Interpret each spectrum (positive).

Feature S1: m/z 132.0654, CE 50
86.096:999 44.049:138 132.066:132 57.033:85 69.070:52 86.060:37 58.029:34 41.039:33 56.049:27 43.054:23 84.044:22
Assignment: Composition C5H10NO3+; not identified further. Much of the strong signal is not assigned to this ion. The spectrum may be mixed. Eluted at 910 s.

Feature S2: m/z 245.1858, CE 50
86.096:999[C5H12N+] 70.065:177[C4H8N+] 69.070:82[C5H9+] 84.081:45[C5H10N+] 181.098:42 120.081:36 132.101:35 98.060:31 98.097:27 71.068:23
Assignment: Tentatively H-Leu-Ile-OH, CCC(C)C(NC(=O)C(N)CC(C)C)C(=O)O or a related isomer (C12H24N2O3, [M+H]+). Class: Carboxylic acids and derivatives. Eluted at 910 s.

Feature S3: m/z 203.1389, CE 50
86.096:999[C5H12N+] 84.081:419[C5H10N+] 132.102:221[C6H14NO2+ (C3H5NO lost)] 112.112:160[C7H14N+ (C2H5NO3 lost)]
Assignment: Ion C9H19N2O3+, likely [M+H]+ of C9H18N2O3; structure open. Class: Carboxylic acids and derivatives. Eluted at 910 s.
Chance of each structure for C9H18N2O3 [M+H]+: Ala-Ile, CCC(C)C(NC(=O)C(C)N)C(=O)O 30%; Ala-Leu, CC(C)CC(NC(=O)C(C)N)C(=O)O 4%; none of these 66%

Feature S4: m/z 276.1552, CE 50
84.081:999[C5H10N+] 129.102:44[C6H13N2O+] 56.049:28 259.131:21 101.107:21
Assignment: Tentatively lysylglutamic acid, NCCCCC(N)C(=O)NC(CCC(=O)O)C(=O)O or a related isomer (C11H21N3O5, [M+H]+). Class: Carboxylic acids and derivatives. Eluted at 911 s.
Chance of each structure for C11H21N3O5 [M+H]+: lysylglutamic acid, NCCCCC(N)C(=O)NC(CCC(=O)O)C(=O)O 54%; gamma-Glutamyllysine, NCCCCC(NC(=O)CCC(N)C(=O)O)C(=O)O 3%; none of these 43%

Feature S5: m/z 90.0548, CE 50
44.049:999[C2H6N+ (CH2O2 lost)] 90.055:56[C3H8NO2+ precursor]
Assignment: Tentatively Alanine, CC(N)C(=O)O (C3H7NO2, [M+H]+). Class: Carboxylic acids and derivatives. Eluted at 911 s.
Chance of each structure for C3H7NO2 [M+H]+: Alanine, CC(N)C(=O)O 51%; Sarcosine, CNCC(=O)O 13%; none of these 36%

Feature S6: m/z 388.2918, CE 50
84.081:999[C5H10N+] 129.102:823[C6H13N2O+] 86.096:139[C5H12N+] 130.086:105[C6H12NO2+] 147.113:88[C6H15N2O2+] 275.208:56[C12H27N4O3+] 101.107:36 242.187:23 388.292:21[C18H38N5O4+ precursor]
Assignment: Ion C18H38N5O4+, likely [M+H]+ of C18H37N5O4; structure open. Eluted at 911 s.
Chance of each structure for C18H37N5O4 [M+H]+: lysylleucyllysine, CC(C)CC(NC(=O)C(N)CCCCN)C(=O)NC(CCCCN)C(=O)O 13%; leucyllysyllysine, CC(C)CC(N)C(=O)NC(CCCCN)C(=O)NC(CCCCN)C(=O)O 4%; lysylisoleucyllysine, CCC(C)C(NC(=O)C(N)CCCCN)C(=O)NC(CCCCN)C(=O)O 4%; none of these 79%

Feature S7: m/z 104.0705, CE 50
56.049:999[C3H6N+ (CH4O2 lost)] 61.011:533 58.065:168[C3H8N+ (CH2O2 lost)] 104.071:120[C4H10NO2+ precursor] 87.044:111[C4H7O2+ (NH3 lost)] 57.034:70[C3H5O+ (CH5NO lost)] 69.034:53[C4H5O+ (H2O + NH3 lost)] 74.060:39 45.033:30 86.060:27 41.960:24
Assignment: Ion C4H10NO2+, likely [M+H]+ of C4H9NO2; structure open. Eluted at 911 s.
Chance of each structure for C4H9NO2 [M+H]+: (3-aminooxetan-3-yl)methanol, NC1(CO)COC1 11%; none of these 89%

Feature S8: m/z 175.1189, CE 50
70.065:999[C4H8N+] 84.081:388[C5H10N+ (CH5N3O2 lost)] 60.056:302 112.076:284 72.081:196[C4H10N+] 116.071:169[C5H10NO2+ (*CCCC(N)C(=O)O)] 71.068:87
Assignment: [M+H]+ of C6H14N4O2, probably Arginine, NC(N)=NCCCC(N)C(=O)O. Class: Carboxylic acids and derivatives. The spectrum may be mixed. Eluted at 911 s.
Chance of each structure for C6H14N4O2 [M+H]+: Arginine, NC(N)=NCCCC(N)C(=O)O 79%; none of these 21%

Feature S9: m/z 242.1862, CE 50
225.159:999[C12H21N2O2+ (NH3 lost)] 84.081:890[C5H10N+] 196.061:814 86.096:565[C5H12N+] 141.103:507[C7H13N2O+] 85.040:451[C3H5N2O+] 197.165:317[C11H21N2O+ (CH3NO lost)] 112.076:301[C6H10NO+] 69.070:246[C5H9+] 152.144:217[C10H18N+ (C2H6N2O2 lost)] 113.107:214[C6H13N2+] 242.186:186[C12H24N3O2+ precursor] 129.102:164[C6H13N2O+] 182.830:143 96.043:142
Assignment: Ion C12H24N3O2+, likely [M+H]+ of C12H23N3O2; structure open. Eluted at 911 s.
Chance of each structure for C12H23N3O2 [M+H]+: 3-(4-aminobutyl)-6-(2-methylpropyl)piperazine-2,5-dione, CC(C)CC1NC(=O)C(CCCCN)NC1=O 34%; 3-(4-aminobutyl)-6-[(2S)-butan-2-yl]piperazine-2,5-dione, CCC(C)C1NC(=O)C(CCCCN)NC1=O (in silico) 12%; none of these 54%

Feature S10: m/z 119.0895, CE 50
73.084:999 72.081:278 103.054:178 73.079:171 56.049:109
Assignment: Losses from the precursor: CH2O2 to 73.084. Eluted at 911 s.

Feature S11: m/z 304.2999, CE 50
70.065:999[C4H8N+] 91.054:889[C7H7+] 58.065:298[C3H8N+] 304.300:271[C21H38N+ precursor] 212.237:170[C14H30N+ (C7H8 lost)] 60.056:163 175.119:151 112.087:82 287.135:57 84.081:49[C5H10N+] 84.044:35 98.060:33 158.092:30 140.083:29 116.071:29 71.049:28 95.979:27 95.970:24 120.081:24
Assignment: Ion formula probably C21H38N+. This spectrum alone may not be enough to confirm it. The spectrum may be mixed. Eluted at 912 s.
Chance of each structure for C21H38N [M]+: Benzododecinium, CCCCCCCCCCCC[N+](C)(C)Cc1ccccc1 47%; none of these 53%

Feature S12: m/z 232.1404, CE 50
70.065:999[C4H8N+] 72.081:306[C4H10N+] 86.096:223[C5H12N+] 73.084:152 60.056:132 87.100:129 232.141:92[C8H18N5O3+ precursor] 215.115:82 112.087:80[C5H10N3+] 55.054:63[C4H7+] 172.109:54 173.092:45[C7H13N2O3+ (CH5N3 lost)] 78.002:38 111.009:37
Assignment: Tentatively Arginylglycine, N=C(N)NCCCC(N)C(=O)NCC(=O)O or a related isomer (C8H17N5O3, [M+H]+). Class: Carboxylic acids and derivatives. Eluted at 912 s.
Chance of each structure for C8H17N5O3 [M+H]+: Arginylglycine, N=C(N)NCCCC(N)C(=O)NCC(=O)O 62%; none of these 38%

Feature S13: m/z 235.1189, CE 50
110.071:999[C5H8N3+ histidine immonium] 235.119:925[C11H15N4O2+ precursor] 70.065:425[C4H8N+ pyrrolinium (proline/pyrrolidine immonium)] 85.084:343 84.081:259[C5H10N+] 82.053:217
Assignment: [M+H]+ of C11H14N4O2, probably Cyclo(his-pro), O=C1C(Cc2cnc[nH]2)N=C(O)C2CCCN12. Class: Carboxylic acids and derivatives. Eluted at 912 s.
Chance of each structure for C11H14N4O2 [M+H]+: Cyclo(his-pro), O=C1C(Cc2cnc[nH]2)N=C(O)C2CCCN12 88%; none of these 12%

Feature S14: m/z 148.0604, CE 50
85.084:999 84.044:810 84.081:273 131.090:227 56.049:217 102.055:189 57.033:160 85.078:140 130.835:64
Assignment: Composition C5H10NO4+; not identified further. May be an in-source fragment. The spectrum may be mixed. Eluted at 912 s.

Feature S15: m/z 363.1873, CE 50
84.081:999[C5H10N+] 129.102:689[C6H13N2O+] 274.818:138 112.064:133
Assignment: Ion C14H27N4O7+, likely [M+H]+ of C14H26N4O7; structure open. A better scan would help confirm this. Eluted at 913 s.

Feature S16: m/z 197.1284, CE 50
98.060:999[C5H8NO+ (C5H9NO lost)] 70.065:964[C4H8N+] 84.081:217[C5H10N+] 72.081:204[C4H10N+] 65.031:156
Assignment: Ion C10H17N2O2+, likely [M+H]+ of C10H16N2O2; structure open. Eluted at 913 s.
Chance of each structure for C10H16N2O2 [M+H]+: Akodionine, CC(C)C1NC(=O)N2C(=O)CCCC12 15%; none of these 85%

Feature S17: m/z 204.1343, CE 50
84.081:999[C5H10N+] 129.102:35 56.049:31 187.108:28 70.065:23 204.134:22[C8H18N3O3+ precursor]
Assignment: Tentatively lysylglycine, NCCCCC(N)C(=O)NCC(=O)O or a related isomer (C8H17N3O3, [M+H]+). Class: Carboxylic acids and derivatives. Eluted at 914 s.
Chance of each structure for C8H17N3O3 [M+H]+: lysylglycine, NCCCCC(N)C(=O)NCC(=O)O 67%; none of these 33%

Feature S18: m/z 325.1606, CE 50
128.071:999[C6H10NO2+] 82.065:561[C5H8N+] 84.081:529[C5H10N+] 163.110:524 145.097:394[C6H13N2O2+]
Assignment: Ion C12H25N2O8+, likely [M+H]+ of C12H24N2O8; structure open. Class: Fatty Acyls. Eluted at 914 s.
Chance of each structure for C12H24N2O8 [M+H]+: 5-(beta-galactosyloxy)-lysine, NCC(CCC(N)C(=O)O)OC1OC(CO)C(O)C(O)C1O 47%; NCC(O)CCC(NC1OC(CO)C(O)C(O)C1O)C(=O)O 5%; NCC(O)CCC(N)C(=O)OC1OC(CO)C(O)C(O)C1O 5%; none of these 43%

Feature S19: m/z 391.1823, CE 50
84.081:999[C5H10N+] 70.065:173[C4H8N+] 146.956:115 129.103:111[C6H13N2O+] 132.154:100 184.819:96 159.019:94
Assignment: Tentatively Lys-Glu-Asp, NCCCCC(N)C(=O)NC(CCC(=O)O)C(=O)NC(CC(=O)O)C(=O)O or a related isomer (C15H26N4O8, [M+H]+). Eluted at 914 s.
Chance of each structure for C15H26N4O8 [M+H]+: Lys-Asp-Glu, NCCCCC(N)C(=O)NC(CC(=O)O)C(=O)NC(CCC(=O)O)C(=O)O 14%; Lys-Glu-Asp, NCCCCC(N)C(=O)NC(CCC(=O)O)C(=O)NC(CC(=O)O)C(=O)O 6%; none of these 80%

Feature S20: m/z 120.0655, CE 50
103.054:999 74.060:761[C3H8NO+ (CH2O2 lost)] 56.049:666[C3H6N+ (CH2O2 + H2O lost)] 93.070:199 102.055:144[C4H8NO2+ (H2O lost)] 91.054:88 57.033:80[C3H5O+ (CH5NO2 lost)] 77.038:72 84.044:54[C4H6NO+ (2 H2O lost)] 42.034:49[C2H4N+ (C2H6O3 lost)] 105.045:29 95.049:22
Assignment: Composition C4H10NO3+; not identified further. Class: Carboxylic acids and derivatives. Eluted at 915 s.

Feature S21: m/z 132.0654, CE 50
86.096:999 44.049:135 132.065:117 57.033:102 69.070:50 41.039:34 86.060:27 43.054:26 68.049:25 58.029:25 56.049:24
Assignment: Composition C5H10NO3+; not identified further. Much of the strong signal is not assigned to this ion. The spectrum may be mixed. Eluted at 915 s.

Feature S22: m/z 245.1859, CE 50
86.096:999[C5H12N+] 70.065:195[C4H8N+] 69.070:92[C5H9+] 84.081:51[C5H10N+] 120.081:30 98.060:24 103.142:23 58.065:21
Assignment: Tentatively H-Leu-Ile-OH, CCC(C)C(NC(=O)C(N)CC(C)C)C(=O)O or a related isomer (C12H24N2O3, [M+H]+). Class: Carboxylic acids and derivatives. Eluted at 915 s.

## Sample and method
Organism or sample type: Escherichia coli
MS platform: Thermo Orbitrap Exploris 240
Material: culture supernatant
Time: 0 h
Dose: 4x MIC
Strain: clinical isolate
Dataset: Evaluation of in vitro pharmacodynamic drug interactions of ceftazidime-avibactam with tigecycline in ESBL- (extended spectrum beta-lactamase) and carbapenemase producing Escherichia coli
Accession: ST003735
